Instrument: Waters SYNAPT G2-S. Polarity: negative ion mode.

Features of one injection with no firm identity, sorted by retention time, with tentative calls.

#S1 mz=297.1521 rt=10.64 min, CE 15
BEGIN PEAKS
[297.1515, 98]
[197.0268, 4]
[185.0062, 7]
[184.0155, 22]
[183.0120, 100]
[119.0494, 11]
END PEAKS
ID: C16H25O3S-; most likely C16H26O3S as [M-H]-. No structure assigned. Class: Benzene and substituted derivatives. This scan alone may not settle the call. Estimated probability 0.92.
Peak assignments: 119.0494 C8H7O-; 183.0120 C8H7O3S-; 197.0268 C9H9O3S-; 297.1515 C16H25O3S- precursor
Possible structures for C16H26O3S [M-H]- (probability): 4-decan-5-ylbenzenesulfonic acid, CCCCCC(CCCC)c1ccc(S(=O)(=O)O)cc1: 0.12; 4-decan-3-ylbenzenesulfonic acid, CCCCCCCC(CC)c1ccc(S(=O)(=O)O)cc1: 0.04; C10-LAS, CCCCCCC(CCC)c1ccc(S(=O)(=O)O)cc1: 0.03; other: 0.81

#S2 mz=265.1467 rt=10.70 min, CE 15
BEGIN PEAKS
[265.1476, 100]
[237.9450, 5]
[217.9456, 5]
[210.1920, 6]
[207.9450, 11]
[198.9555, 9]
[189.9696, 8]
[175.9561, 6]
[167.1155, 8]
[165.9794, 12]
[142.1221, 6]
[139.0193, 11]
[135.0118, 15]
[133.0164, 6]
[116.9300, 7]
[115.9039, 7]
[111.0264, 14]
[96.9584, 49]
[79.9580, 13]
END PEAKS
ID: The ion is C12H25O4S-. This scan alone may not settle the call.

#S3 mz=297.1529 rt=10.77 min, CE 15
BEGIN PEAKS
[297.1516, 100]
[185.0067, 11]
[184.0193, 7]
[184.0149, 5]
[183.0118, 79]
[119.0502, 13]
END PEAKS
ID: Tentatively 4-decan-3-ylbenzenesulfonic acid, CCCCCCCC(CC)c1ccc(S(=O)(=O)O)cc1 or a related isomer (C16H26O3S, [M-H]-). Estimated probability 0.50.
Peak assignments: 119.0502 C8H7O-; 183.0118 C8H7O3S-; 297.1516 C16H25O3S- precursor
Possible structures for C16H26O3S [M-H]- (probability): 4-decan-5-ylbenzenesulfonic acid, CCCCCC(CCCC)c1ccc(S(=O)(=O)O)cc1: 0.13; 4-decan-3-ylbenzenesulfonic acid, CCCCCCCC(CC)c1ccc(S(=O)(=O)O)cc1: 0.04; C10-LAS, CCCCCCC(CCC)c1ccc(S(=O)(=O)O)cc1: 0.04; other: 0.79

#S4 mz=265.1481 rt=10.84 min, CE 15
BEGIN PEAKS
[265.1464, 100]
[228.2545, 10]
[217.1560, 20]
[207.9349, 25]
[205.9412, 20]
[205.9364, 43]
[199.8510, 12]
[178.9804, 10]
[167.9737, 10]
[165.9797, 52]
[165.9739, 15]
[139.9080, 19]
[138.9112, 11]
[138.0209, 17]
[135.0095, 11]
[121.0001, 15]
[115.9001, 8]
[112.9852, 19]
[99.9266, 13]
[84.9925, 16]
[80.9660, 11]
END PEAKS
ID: Ion formula probably C12H25O4S-. This scan alone may not settle the call. Much of the strong signal is not assigned to this ion. The spectrum may be mixed.

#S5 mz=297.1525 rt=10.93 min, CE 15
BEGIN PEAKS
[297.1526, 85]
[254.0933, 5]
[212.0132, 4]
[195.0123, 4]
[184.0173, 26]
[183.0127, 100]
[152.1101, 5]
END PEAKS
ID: C16H25O3S-; most likely C16H26O3S as [M-H]-. No structure assigned. Estimated probability 0.85.
Peak assignments: 183.0127 C8H7O3S-; 297.1526 C16H25O3S- precursor
Possible structures for C16H26O3S [M-H]- (probability): 4-decan-3-ylbenzenesulfonic acid, CCCCCCCC(CC)c1ccc(S(=O)(=O)O)cc1: 0.04; 4-decan-5-ylbenzenesulfonic acid, CCCCCC(CCCC)c1ccc(S(=O)(=O)O)cc1: 0.04; 4-(7-methylnonan-3-yl)benzenesulfonic acid, CCC(C)CCCC(CC)c1ccc(S(=O)(=O)O)cc1: 0.03; other: 0.89

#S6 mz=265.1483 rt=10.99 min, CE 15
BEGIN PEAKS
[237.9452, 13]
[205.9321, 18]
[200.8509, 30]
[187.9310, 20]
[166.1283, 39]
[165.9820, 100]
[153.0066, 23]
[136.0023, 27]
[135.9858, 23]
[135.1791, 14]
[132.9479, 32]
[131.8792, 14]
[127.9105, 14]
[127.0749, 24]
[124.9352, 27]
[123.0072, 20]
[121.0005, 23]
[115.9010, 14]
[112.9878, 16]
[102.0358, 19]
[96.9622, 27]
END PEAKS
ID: The ion is C12H25O4S-. This scan alone may not settle the call. Much of the strong signal is not assigned to this ion. The spectrum may be mixed.

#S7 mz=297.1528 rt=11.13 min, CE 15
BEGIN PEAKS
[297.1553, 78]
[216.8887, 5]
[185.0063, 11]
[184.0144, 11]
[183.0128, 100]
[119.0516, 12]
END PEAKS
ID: C16H25O3S-; most likely C16H26O3S as [M-H]-. No structure assigned. Class: Benzene and substituted derivatives. This scan alone may not settle the call. Estimated probability 0.93.
Peak assignments: 119.0516 C8H7O-; 183.0128 C8H7O3S-; 297.1553 C16H25O3S- precursor

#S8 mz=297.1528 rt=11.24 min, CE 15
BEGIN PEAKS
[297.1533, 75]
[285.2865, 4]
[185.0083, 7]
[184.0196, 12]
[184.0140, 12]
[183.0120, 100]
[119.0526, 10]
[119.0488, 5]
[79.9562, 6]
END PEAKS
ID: C16H25O3S-; most likely C16H26O3S as [M-H]-. No structure assigned. Class: Benzene and substituted derivatives. This scan alone may not settle the call. Estimated probability 0.93.
Peak assignments: 119.0526 C5H11OS-; 183.0120 C8H7O3S-; 297.1533 C16H25O3S- precursor

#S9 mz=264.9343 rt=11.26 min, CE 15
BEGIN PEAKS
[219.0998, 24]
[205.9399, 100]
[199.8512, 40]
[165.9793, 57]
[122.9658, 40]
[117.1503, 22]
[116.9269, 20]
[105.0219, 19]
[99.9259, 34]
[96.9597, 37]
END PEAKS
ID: Likely inorganic or metal-containing ion. This scan alone may not settle the call. Estimated probability 0.78.

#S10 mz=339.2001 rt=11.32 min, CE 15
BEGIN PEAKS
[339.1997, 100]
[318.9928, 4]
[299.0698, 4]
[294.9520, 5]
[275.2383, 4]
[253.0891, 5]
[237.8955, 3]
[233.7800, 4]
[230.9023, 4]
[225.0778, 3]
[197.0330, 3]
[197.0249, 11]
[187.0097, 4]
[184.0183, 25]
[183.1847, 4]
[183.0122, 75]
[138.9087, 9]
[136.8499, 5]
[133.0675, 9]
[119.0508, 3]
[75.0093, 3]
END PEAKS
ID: C19H31O3S-; most likely C19H32O3S as [M-H]-. No structure assigned. Estimated probability 0.88.
Peak assignments: 75.0093 C2H3O3-; 119.0508 C8H7O-; 183.0122 C8H7O3S-; 253.0891 C13H17O3S- (C6H14 lost); 275.2383 C19H31O- (O2S lost); 339.1997 C19H31O3S- precursor
Possible structures for C19H32O3S [M-H]- (probability): 4-tridecylbenzenesulfonic acid, CCCCCCCCCCCCCc1ccc(S(=O)(=O)O)cc1: 0.37; other: 0.63

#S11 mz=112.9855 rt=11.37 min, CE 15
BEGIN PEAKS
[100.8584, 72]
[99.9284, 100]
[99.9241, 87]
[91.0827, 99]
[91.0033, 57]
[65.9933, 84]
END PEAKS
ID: Ion formula probably C2F3O2-. Much of the strong signal is not assigned to this ion.

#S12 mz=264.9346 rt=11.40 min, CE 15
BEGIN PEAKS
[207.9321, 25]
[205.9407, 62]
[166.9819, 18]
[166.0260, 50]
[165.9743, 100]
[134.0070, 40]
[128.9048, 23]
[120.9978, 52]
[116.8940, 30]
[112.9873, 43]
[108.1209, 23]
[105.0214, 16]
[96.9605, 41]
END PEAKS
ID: Likely inorganic or metal-containing ion. This scan alone may not settle the call. Estimated probability 0.78.

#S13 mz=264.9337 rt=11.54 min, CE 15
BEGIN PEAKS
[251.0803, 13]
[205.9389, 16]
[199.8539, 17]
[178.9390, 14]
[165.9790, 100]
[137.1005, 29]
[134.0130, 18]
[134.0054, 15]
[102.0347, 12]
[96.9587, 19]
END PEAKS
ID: Likely inorganic or metal-containing ion. This scan alone may not settle the call. Estimated probability 0.78.

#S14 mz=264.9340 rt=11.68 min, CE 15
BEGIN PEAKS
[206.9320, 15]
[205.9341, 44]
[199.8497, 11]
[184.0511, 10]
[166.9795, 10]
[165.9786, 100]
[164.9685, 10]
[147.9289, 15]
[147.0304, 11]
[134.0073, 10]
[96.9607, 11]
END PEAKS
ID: Likely inorganic or metal-containing ion. Estimated probability 0.80.

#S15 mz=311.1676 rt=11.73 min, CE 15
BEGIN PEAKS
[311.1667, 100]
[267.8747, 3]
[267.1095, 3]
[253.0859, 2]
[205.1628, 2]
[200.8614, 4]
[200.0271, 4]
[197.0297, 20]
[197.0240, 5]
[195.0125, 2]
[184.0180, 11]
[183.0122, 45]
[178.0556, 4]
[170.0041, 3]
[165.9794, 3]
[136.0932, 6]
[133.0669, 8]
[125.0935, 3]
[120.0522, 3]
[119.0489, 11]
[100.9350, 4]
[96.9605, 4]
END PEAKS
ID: C17H27O3S-; most likely C17H28O3S as [M-H]-. No structure assigned. Class: Benzene and substituted derivatives. Estimated probability 0.81.
Peak assignments: 133.0669 C9H9O-; 183.0122 C8H7O3S-; 311.1667 C17H27O3S- precursor
Possible structures for C17H28O3S [M-H]- (probability): 4-undecylbenzenesulfonic acid, CCCCCCCCCCCc1ccc(S(=O)(=O)O)cc1: 0.13; 4-undecan-3-ylbenzenesulfonic acid, CCCCCCCCC(CC)c1ccc(S(=O)(=O)O)cc1: 0.04; other: 0.83

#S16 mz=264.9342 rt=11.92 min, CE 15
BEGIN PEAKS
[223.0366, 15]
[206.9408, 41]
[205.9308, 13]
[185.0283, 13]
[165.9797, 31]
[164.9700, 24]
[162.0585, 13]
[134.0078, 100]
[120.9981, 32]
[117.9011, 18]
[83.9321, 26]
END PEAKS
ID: Likely inorganic or metal-containing ion. This scan alone may not settle the call. Estimated probability 0.78.

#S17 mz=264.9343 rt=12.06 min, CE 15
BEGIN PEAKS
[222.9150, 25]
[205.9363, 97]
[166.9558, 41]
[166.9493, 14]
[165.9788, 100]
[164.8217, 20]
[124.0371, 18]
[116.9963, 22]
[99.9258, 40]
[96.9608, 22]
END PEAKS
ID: Likely inorganic or metal-containing ion. This scan alone may not settle the call. Estimated probability 0.78.

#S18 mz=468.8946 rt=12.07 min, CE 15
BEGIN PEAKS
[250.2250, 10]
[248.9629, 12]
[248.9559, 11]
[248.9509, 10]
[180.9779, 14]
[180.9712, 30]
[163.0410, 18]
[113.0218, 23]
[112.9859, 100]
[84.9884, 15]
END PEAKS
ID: Likely salt cluster ion: C7H3O10F6Na3K-. Estimated probability 0.67.

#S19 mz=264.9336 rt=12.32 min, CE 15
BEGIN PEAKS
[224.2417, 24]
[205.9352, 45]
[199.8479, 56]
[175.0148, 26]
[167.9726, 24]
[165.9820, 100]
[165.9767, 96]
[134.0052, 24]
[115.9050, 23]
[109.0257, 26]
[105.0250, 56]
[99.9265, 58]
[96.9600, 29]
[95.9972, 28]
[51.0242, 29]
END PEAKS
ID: Likely inorganic or metal-containing ion. This scan alone may not settle the call. Estimated probability 0.78.

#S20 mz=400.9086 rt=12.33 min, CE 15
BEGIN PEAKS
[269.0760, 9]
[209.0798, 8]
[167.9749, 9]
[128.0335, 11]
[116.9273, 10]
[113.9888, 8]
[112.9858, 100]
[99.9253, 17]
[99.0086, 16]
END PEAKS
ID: Likely salt cluster ion: C6H6O12Na4K-. This scan alone may not settle the call. Estimated probability 0.94.

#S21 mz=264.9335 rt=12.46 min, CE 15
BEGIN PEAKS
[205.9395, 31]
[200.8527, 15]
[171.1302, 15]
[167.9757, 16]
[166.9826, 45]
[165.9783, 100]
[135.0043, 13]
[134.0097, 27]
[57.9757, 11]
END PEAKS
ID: Likely inorganic or metal-containing ion. Estimated probability 0.80.

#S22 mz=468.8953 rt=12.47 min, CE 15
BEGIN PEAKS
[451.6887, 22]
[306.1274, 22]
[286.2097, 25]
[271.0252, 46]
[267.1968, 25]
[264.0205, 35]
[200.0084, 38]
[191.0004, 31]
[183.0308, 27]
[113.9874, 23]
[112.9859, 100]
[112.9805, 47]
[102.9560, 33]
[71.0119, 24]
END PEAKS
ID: Likely inorganic or metal-containing ion. This scan alone may not settle the call. Estimated probability 0.78.
